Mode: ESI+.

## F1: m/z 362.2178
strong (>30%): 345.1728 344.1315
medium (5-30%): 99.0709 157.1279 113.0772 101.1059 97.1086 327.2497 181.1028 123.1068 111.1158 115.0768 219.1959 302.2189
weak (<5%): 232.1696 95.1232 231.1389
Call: Ion formula C17H32NO7+; adduct and structure open. A better scan would help confirm this. RT 9.7 min.

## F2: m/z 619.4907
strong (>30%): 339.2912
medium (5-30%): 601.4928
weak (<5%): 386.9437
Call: Ranked ion formulas (unconfirmed): C36H68NaO6+, score 0.10. RT 9.8 min.

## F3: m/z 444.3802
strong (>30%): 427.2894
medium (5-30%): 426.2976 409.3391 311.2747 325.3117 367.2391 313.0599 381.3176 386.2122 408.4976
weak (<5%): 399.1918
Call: Likely siloxane background ion. A better scan would help confirm this. Estimated probability 0.93. RT 9.9 min.

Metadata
Mass spectrometer: LTQ Velos ETD
This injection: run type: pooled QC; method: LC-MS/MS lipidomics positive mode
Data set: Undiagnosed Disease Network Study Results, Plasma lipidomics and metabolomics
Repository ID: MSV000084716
